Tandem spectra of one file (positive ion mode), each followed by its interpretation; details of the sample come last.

{"spectrum": "S1", "prec_mz": 266.1578, "ms2": [[103.0528, 3], [115.0536, 7, "C9H7+ loss of C9H13NO"], [153.0688, 10, "C12H9+ loss of C6H11NO"], [178.0799, 6], [190.0802, 3], [191.0864, 18, "C15H11+ loss of C3H9NO"], [202.0779, 4], [203.0826, 8, "C16H11+ loss of C2H9NO"], [204.0925, 7], [205.1005, 4], [206.0835, 4], [215.0859, 100], [216.0920, 91], [217.0969, 10], [228.0936, 6], [229.1029, 6], [230.1080, 3], [231.1176, 8, "C18H15+ loss of H2O + NH3"]]}
-> Ion formula probably C18H20NO+. Estimated probability 0.67. RT 3.5 min.

{"spectrum": "S2", "prec_mz": 262.1631, "ms2": [[115.0530, 5, "C9H7+ loss of C10H13N"], [152.0610, 5], [153.0689, 11, "C12H9+ loss of C7H11N"], [178.0770, 4], [189.0707, 5, "C15H9+ loss of C4H11N"], [190.0767, 6], [191.0851, 35, "C15H11+ loss of C4H9N"], [192.0896, 5], [202.0783, 8], [203.0866, 14, "C16H11+ loss of C3H9N"], [204.0919, 14], [205.0992, 10, "C16H13+ loss of C3H7N"], [215.0860, 100], [216.0926, 69], [217.0961, 14], [228.0943, 7], [229.1004, 16], [230.1076, 6]]}
-> Composition C19H20N+; not identified further. Likely class: Dibenzocycloheptenes. Estimated probability 1.00. RT 3.5 min.

{"spectrum": "S3", "prec_mz": 280.1741, "ms2": [[70.0659, 3], [115.0545, 8, "C9H7+ loss of C10H15NO"], [153.0697, 11, "C12H9+ loss of C7H13NO"], [178.0772, 5], [190.0776, 7], [191.0857, 28, "C15H11+ loss of C4H11NO"], [192.0897, 4], [202.0790, 7], [203.0854, 12, "C16H11+ loss of C3H11NO"], [204.0920, 6], [205.1012, 12, "C16H13+ loss of C3H9NO"], [215.0858, 100], [216.0928, 74], [217.0969, 14], [228.0940, 3], [229.1005, 11], [230.1072, 4], [231.1171, 18, "C18H15+ loss of CH7NO"]]}
-> Ion formula probably C19H22NO+. This ion alone may not settle the call. Estimated probability 0.69. RT 3.6 min.

{"spectrum": "S4", "prec_mz": 305.1908, "ms2": [[83.0856, 6, "C6H11+"], [93.0690, 5, "C7H9+"], [95.0854, 18, "C7H11+"], [108.0811, 32, "C7H10N+ loss of C10H15NO3"], [110.0978, 8], [120.0805, 13, "C8H10N+ loss of C9H15NO3"], [121.0881, 33], [122.0945, 13, "C8H12N+ loss of C9H13NO3"], [124.0756, 35, "C7H10NO+ loss of C10H15NO2"], [138.0927, 24], [162.0939, 9], [166.0876, 13], [167.0910, 8], [180.1018, 100, "C10H14NO2+ loss of C7H11NO"], [181.1050, 13], [232.1316, 4, "C14H18NO2+ loss of C3H7NO"], [245.1628, 14, "C15H21N2O+ loss of C2H4O2"], [259.1502, 4]]}
-> Ion formula probably C17H25N2O3+. Estimated probability 0.66. RT 3.7 min.

{"spectrum": "S5", "prec_mz": 475.2990, "ms2": [[70.0661, 41, "C4H8N+"], [72.0815, 9, "C4H10N+"], [120.0819, 59, "C8H10N+"], [121.0847, 3], [180.1042, 4], [183.1504, 5], [217.1342, 2], [219.1515, 18], [220.1558, 2], [229.1566, 100, "C16H21O+"], [230.1591, 14]]}
-> Composition C25H39N4O5+; not identified further. This scan alone may not settle the call. Estimated probability 0.97. RT 3.7 min.

{"spectrum": "S6", "prec_mz": 323.2016, "ms2": [[95.0853, 14, "C7H11+"], [108.0819, 100, "C7H10N+"], [109.0824, 7], [110.0627, 6], [121.0878, 9], [124.0764, 10, "C7H10NO+ loss of C10H17NO3"], [138.0914, 16, "C8H12NO+ loss of C9H15NO3"], [156.1028, 11, "C8H14NO2+ loss of C9H13NO2"], [164.0894, 6, "C6H14NO4+ loss of C11H13N"], [165.0282, 7, "C7H5N2O3+ loss of C10H22O"], [166.0855, 9, "C9H12NO2+ loss of C8H15NO2"], [168.1033, 10], [180.1033, 62], [181.1057, 12], [234.9335, 5], [239.0606, 7], [245.1662, 17, "C15H21N2O+ loss of C2H6O3"], [257.0705, 8]]}
-> Ion formula probably C17H27N2O4+. Estimated probability 0.64. RT 3.7 min.

{"spectrum": "S7", "prec_mz": 392.2592, "ms2": [[86.0970, 19, "C5H12N+"], [120.0816, 100, "C8H10N+"], [121.0858, 23], [129.1032, 6, "C6H13N2O+"], [150.0916, 10, "C9H12NO+"], [160.0807, 7], [162.0911, 5, "C10H12NO+"], [168.1001, 7, "C9H14NO2+"], [174.9414, 4], [180.1034, 42], [183.1184, 6], [202.0901, 4], [206.0808, 9, "C11H12NO3+ loss of C10H22N2O"], [233.1664, 12, "C14H21N2O+ loss of C7H13NO3"], [249.0855, 7, "C12H13N2O4+ loss of C9H21N"], [276.8865, 5], [309.1186, 5], [363.1317, 6]]}
-> Tentatively Phe-Leu-Ile, CCC(C)C(NC(=O)C(CC(C)C)NC(=O)C(N)Cc1ccccc1)C(=O)O or a related isomer (C21H33N3O4, [M+H]+). Likely class: Polypeptides. This scan alone may not settle the call. Estimated probability 0.51. RT 3.8 min.

{"spectrum": "S8", "prec_mz": 319.1709, "ms2": [[79.0541, 5, "C6H7+"], [96.0815, 5, "C6H10N+"], [106.0667, 12], [120.0793, 5, "C8H10N+ loss of C9H13NO4"], [122.0608, 5, "C7H8NO+ loss of C10H15NO3"], [124.0752, 7, "C7H10NO+ loss of C10H13NO3"], [134.0601, 27, "C8H8NO+ loss of C9H15NO3"], [135.0692, 8], [136.0785, 9], [138.0901, 10, "C8H12NO+ loss of C9H11NO3"], [148.0756, 100, "C9H10NO+ loss of C8H13NO3"], [149.0804, 13], [166.0858, 59, "C9H12NO2+ loss of C8H11NO2"], [167.0872, 10], [176.0691, 16, "C10H10NO2+ loss of C7H13NO2"], [177.0742, 5], [194.0816, 38, "C10H12NO3+ loss of C7H11NO"], [259.1436, 5, "C15H19N2O2+ loss of C2H4O2"]]}
-> Likely formula C17H22N2O4 ([M+H]+, ion C17H23N2O4+). Estimated probability 0.86. RT 3.8 min.

{"spectrum": "S9", "prec_mz": 492.3759, "ms2": [[100.0784, 4], [110.0700, 5], [120.0817, 3], [126.0932, 6], [128.0711, 7, "C6H10NO2+"], [163.0744, 3], [168.1025, 3], [180.1024, 34, "C10H14NO2+"], [181.1024, 3], [184.0767, 12, "C12H10NO+"], [202.0783, 3], [287.1389, 3], [346.1461, 4], [347.1580, 4], [383.1331, 3], [456.3470, 6, "C29H46NO3+ loss of 2 H2O"], [474.3572, 100, "C29H48NO4+ loss of H2O"], [475.3627, 27]]}
-> Ion formula probably C29H50NO5+. This scan alone may not settle the call. Estimated probability 0.63. RT 4.0 min.

{"spectrum": "S10", "prec_mz": 468.3140, "ms2": [[95.0601, 7, "C5H7N2+"], [109.0997, 8, "C8H13+"], [110.0715, 100, "C5H8N3+"], [112.0871, 9, "C5H10N3+"], [125.0960, 12, "C8H13O+"], [156.0774, 70], [157.0794, 8], [161.1315, 6, "C12H17+"], [168.0655, 6, "C8H10NO3+"], [180.1023, 66, "C10H14NO2+"], [181.1054, 9], [277.2150, 7, "C18H29O2+ loss of C6H13N3O4"], [301.1548, 9], [347.1628, 9], [422.3032, 53, "C23H40N3O4+ loss of CH2O2"], [423.2937, 11], [424.3113, 10, "C23H42N3O4+ loss of CO2"], [466.2916, 6]]}
-> Ion formula probably C24H42N3O6+. Estimated probability 0.77. RT 4.0 min.

{"spectrum": "S11", "prec_mz": 468.3142, "ms2": [[95.0601, 6, "C5H7N2+"], [95.0857, 3, "C7H11+"], [110.0716, 55, "C5H8N3+"], [112.0875, 4], [124.0762, 5, "C7H10NO+"], [156.0769, 43, "C6H10N3O2+"], [157.0794, 3], [168.0646, 6, "C8H10NO3+"], [168.1011, 4, "C9H14NO2+"], [180.1027, 75, "C10H14NO2+"], [181.1065, 7], [303.1738, 8], [345.1461, 7], [347.1607, 11], [422.2997, 33, "C23H40N3O4+ loss of CH2O2"], [423.3034, 11], [424.3118, 4, "C23H42N3O4+ loss of CO2"], [468.3077, 100, "C24H42N3O6+ precursor"]]}
-> Ion formula probably C24H42N3O6+. Estimated probability 0.77. RT 4.1 min.

{"spectrum": "S12", "prec_mz": 448.3492, "ms2": [[100.0760, 6, "C5H10NO+"], [128.0710, 13, "C6H10NO2+"], [140.1069, 2], [161.1326, 5, "C12H17+"], [255.2114, 3], [273.2223, 5, "C19H29O+ loss of C8H17NO3"], [412.3217, 2], [430.3320, 100, "C27H44NO3+ loss of H2O"], [431.3352, 31], [432.3382, 5]]}
-> Composition C27H46NO4+; not identified further. Likely class: Steroids and steroid derivatives. This scan alone may not settle the call. Estimated probability 0.95. RT 4.1 min.

{"spectrum": "S13", "prec_mz": 593.3427, "ms2": [[126.0938, 5], [166.0852, 9, "C9H12NO2+"], [180.1017, 14, "C10H14NO2+"], [271.1432, 4], [285.1614, 5], [343.1649, 95], [344.1734, 98, "C22H22N3O+"], [345.1800, 94], [346.1830, 16], [466.2323, 17], [467.2417, 9, "C28H35O6+ loss of C5H10N4"], [468.2496, 100], [469.2547, 53, "C28H37O6+ loss of C5H8N4"], [470.2656, 53], [471.2663, 14], [472.2737, 9, "C26H38N3O5+ loss of C7H7NO"], [563.3223, 5, "C32H43N4O5+ loss of CH2O"], [591.3175, 41]]}
-> Likely formula C33H44N4O6 ([M+H]+, ion C33H45N4O6+). Likely class: Tetrapyrroles and derivatives. Estimated probability 0.86. RT 4.1 min.
Structure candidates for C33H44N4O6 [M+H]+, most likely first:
CCC1=C(C)C(=O)NC1CC1=NC(=Cc2[nH]c(CC3NC(=O)C(CC)C3C)c(C)c2CCC(=O)O)C(CCC(=O)O)=C1C (in silico) 12%
CCC=C(C)C(Cc1[nH]c(C=C2N=C(CC3NC(=O)C(C)=C3CC)C(C)=C2CCC(=O)O)c(CCC(=O)O)c1C)NC=O 4%
something else 84%

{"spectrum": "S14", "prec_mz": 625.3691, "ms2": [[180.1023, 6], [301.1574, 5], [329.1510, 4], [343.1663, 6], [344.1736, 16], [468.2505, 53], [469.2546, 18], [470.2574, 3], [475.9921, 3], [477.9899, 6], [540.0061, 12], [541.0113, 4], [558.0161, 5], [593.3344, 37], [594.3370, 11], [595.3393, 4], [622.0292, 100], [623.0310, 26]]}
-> Likely formula C34H48N4O7 ([M+H]+, ion C34H49N4O7+). Some main peaks are unassigned, so the spectrum may be mixed. RT 4.1 min.

{"spectrum": "S15", "prec_mz": 448.3490, "ms2": [[100.0759, 4], [128.0709, 32, "C6H10NO2+"], [129.0738, 2], [140.1073, 2], [156.1022, 2], [161.1327, 7, "C12H17+"], [255.2113, 4], [273.2217, 5, "C19H29O+ loss of C8H17NO3"], [430.3318, 100, "C27H44NO3+ loss of H2O"], [431.3353, 33], [432.3386, 5]]}
-> Composition C27H46NO4+; not identified further. Likely class: Steroids and steroid derivatives. This scan alone may not settle the call. Estimated probability 0.95. RT 4.2 min.

{"spectrum": "S16", "prec_mz": 430.3384, "ms2": [[100.0760, 15, "C5H10NO+"], [110.0616, 6], [121.1002, 3], [128.0706, 100, "C6H10NO2+"], [129.0740, 7], [133.1013, 4], [140.1072, 8, "C8H14NO+"], [147.1173, 6, "C11H15+"], [156.1020, 5, "C8H14NO2+"], [158.1167, 4, "C8H16NO2+"], [159.1187, 5], [161.1326, 27, "C12H17+"], [162.1355, 6], [180.1032, 8], [255.2098, 12, "C19H27+ loss of C8H17NO3"], [256.2164, 3], [273.2230, 16, "C19H29O+ loss of C8H15NO2"], [412.3177, 5, "C27H42NO2+ loss of H2O"]]}
-> Ion formula probably C27H44NO3+. This scan alone may not settle the call. Estimated probability 0.75. RT 4.2 min.

{"spectrum": "S17", "prec_mz": 607.3220, "ms2": [[124.0755, 9, "C7H10NO+"], [166.0892, 4], [168.1012, 6, "C9H14NO2+"], [180.1018, 100, "C10H14NO2+"], [181.1068, 14], [300.1517, 4], [301.1581, 24, "C22H21O+"], [303.1710, 83], [304.1703, 11], [315.1363, 10, "C22H19O2+"], [358.1859, 4], [482.2271, 10], [483.2202, 5], [484.2435, 4], [515.2961, 4], [605.1667, 9], [605.2856, 7], [607.3307, 7]]}
-> Likely formula C33H42N4O7 ([M+H]+, ion C33H43N4O7+). Estimated probability 0.85. RT 4.2 min.

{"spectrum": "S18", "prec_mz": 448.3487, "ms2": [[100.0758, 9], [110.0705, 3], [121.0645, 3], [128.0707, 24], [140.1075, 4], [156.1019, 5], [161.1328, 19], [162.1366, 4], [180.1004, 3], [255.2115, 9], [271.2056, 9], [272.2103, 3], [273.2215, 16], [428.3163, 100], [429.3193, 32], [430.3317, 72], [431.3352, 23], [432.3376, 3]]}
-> Composition C27H46NO4+; not identified further. RT 4.3 min.

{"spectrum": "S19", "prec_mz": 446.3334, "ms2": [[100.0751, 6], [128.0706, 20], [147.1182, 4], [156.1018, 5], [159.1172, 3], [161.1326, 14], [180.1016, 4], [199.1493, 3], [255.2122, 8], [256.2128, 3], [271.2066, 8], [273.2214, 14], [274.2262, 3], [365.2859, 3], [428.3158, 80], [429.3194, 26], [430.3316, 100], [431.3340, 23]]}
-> Ion formula probably C27H44NO4+. This scan alone may not settle the call. RT 4.3 min.

{"spectrum": "S20", "prec_mz": 607.3215, "ms2": [[124.0757, 3], [180.1024, 100, "C10H14NO2+"], [181.1057, 12], [182.0818, 4, "C9H12NO3+"], [301.1534, 6, "C17H21N2O3+"], [303.1707, 64], [304.1756, 11], [315.1341, 3], [317.1510, 5], [347.1618, 4], [482.2284, 4], [484.2443, 2]]}
-> Likely formula C33H42N4O7 ([M+H]+, ion C33H43N4O7+). Likely class: Tetrapyrroles and derivatives. Estimated probability 0.89. RT 4.4 min.

{"spectrum": "S21", "prec_mz": 547.3364, "ms2": [[83.0848, 4, "C6H11+"], [126.0901, 8, "C7H12NO+"], [180.1015, 18, "C10H14NO2+"], [181.1026, 5], [271.1443, 5], [272.1506, 23], [273.1529, 6], [297.1599, 17], [298.1679, 100], [299.1716, 17], [300.1729, 4], [420.2293, 13], [421.2357, 7, "C27H33O4+ loss of C5H10N4"], [422.2428, 44], [423.2502, 24, "C27H35O4+ loss of C5H8N4"], [424.2544, 5], [544.3303, 5], [545.3215, 13]]}
-> Ion formula probably C32H43N4O4+. This scan alone may not settle the call. Estimated probability 0.53. RT 4.4 min.

{"spectrum": "S22", "prec_mz": 452.3188, "ms2": [[95.0600, 6, "C5H7N2+"], [97.1006, 7, "C7H13+"], [107.0861, 5, "C8H11+"], [110.0717, 100, "C5H8N3+"], [111.0723, 10], [112.0874, 8, "C5H10N3+"], [126.0912, 4, "C7H12NO+"], [135.1205, 5], [156.0767, 55, "C6H10N3O2+"], [180.1036, 12], [337.2149, 5, "C23H29O2+ loss of CH13N3O3"], [388.2962, 4, "C23H38N3O2+ loss of CH2O2 + H2O"], [406.3080, 45, "C23H40N3O3+ loss of CH2O2"], [407.3108, 24], [408.3212, 6, "C23H42N3O3+ loss of CO2"], [409.3266, 4], [431.3352, 14], [452.3129, 100, "C24H42N3O5+ precursor"]]}
-> Ion formula probably C24H42N3O5+. This scan alone may not settle the call. Estimated probability 0.60. RT 4.4 min.

{"spectrum": "S23", "prec_mz": 609.3366, "ms2": [[124.0764, 6, "C7H10NO+"], [180.1021, 100, "C10H14NO2+"], [181.1066, 10], [182.0834, 6], [301.1543, 5], [303.1710, 55], [304.1719, 13], [305.1784, 3], [315.1305, 4], [317.1449, 5], [319.1670, 7], [347.1601, 6], [358.1879, 5], [482.2235, 3], [482.2700, 3], [484.2485, 4, "C31H34NO4+ loss of C2H11N3O3"], [485.2473, 3], [607.3496, 3]]}
-> Ion formula probably C33H45N4O7+. This scan alone may not settle the call. Estimated probability 0.64. RT 4.4 min.
Structure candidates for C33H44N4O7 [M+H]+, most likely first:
CCC1=C(C)C(Cc2[nH]c(Cc3[nH]c(CC4NC(=O)C(C)=C4CCO)c(C)c3CCC(=O)O)c(CCC(=O)O)c2C)NC1=O 10%
something else 90%

{"spectrum": "S24", "prec_mz": 432.3536, "ms2": [[84.0812, 6, "C5H10N+"], [95.0852, 3], [112.0758, 20, "C6H10NO+"], [113.0796, 3], [124.1133, 3], [145.0999, 3], [147.1163, 3], [159.1164, 2], [161.1325, 9, "C12H17+"], [180.1009, 6, "C10H14NO2+"], [255.2104, 7, "C19H27+ loss of C8H19NO3"], [273.2208, 7, "C19H29O+ loss of C8H17NO2"], [355.2629, 5, "C24H35O2+ loss of C3H11NO"], [396.3254, 3], [414.3365, 100, "C27H44NO2+ loss of H2O"], [415.3405, 28], [416.3453, 6], [430.3351, 5]]}
-> Tentatively CC1CNC2C(C)C3C(CC4C5CCC6CC(O)CCC6(C)C5CCC43C)OC2(O)C1 or a related isomer (C27H45NO3, [M+H]+). Likely class: Steroids and steroid derivatives. Estimated probability 0.51. RT 4.5 min.
Structure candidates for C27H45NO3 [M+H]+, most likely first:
CC1CNC2C(C)C3C(CC4C5CCC6CC(O)CCC6(C)C5CCC43C)OC2(O)C1 35%
CC1CNC2(CC1O)OC1CC3C4CCC5CC(O)CCC5(C)C4CCC3(C)C1C2C 6%
Peimine, CC1CCC2N(C1)CC1C3CC4C(CC(O)C5CC(O)CCC54C)C3CCC1C2(C)O 3%
something else 56%

{"spectrum": "S25", "prec_mz": 414.3431, "ms2": [[84.0803, 67, "C5H10N+"], [107.0862, 22, "C8H11+"], [112.0762, 100, "C6H10NO+"], [121.1009, 16, "C9H13+"], [124.1121, 16, "C8H14N+"], [126.0898, 21, "C7H12NO+"], [133.1011, 11, "C10H13+"], [140.1074, 22, "C8H14NO+"], [161.1332, 46, "C12H17+"], [180.1044, 14], [199.1493, 12, "C15H19+"], [255.1608, 10], [255.2122, 38, "C19H27+ loss of C8H17NO2"], [273.2198, 14, "C19H29O+ loss of C8H15NO"], [394.3131, 12], [396.3324, 15], [398.3394, 13], [412.2858, 17]]}
-> Ion formula probably C27H44NO2+. This scan alone may not settle the call. Estimated probability 0.70. RT 4.5 min.

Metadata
Sample origin: Homo sapiens
MS platform: maXis
Preparation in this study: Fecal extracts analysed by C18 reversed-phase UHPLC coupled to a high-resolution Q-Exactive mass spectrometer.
Clinical group: Crohn's disease
Material: feces
Data set: IBD Severity Part 2 Human Samples
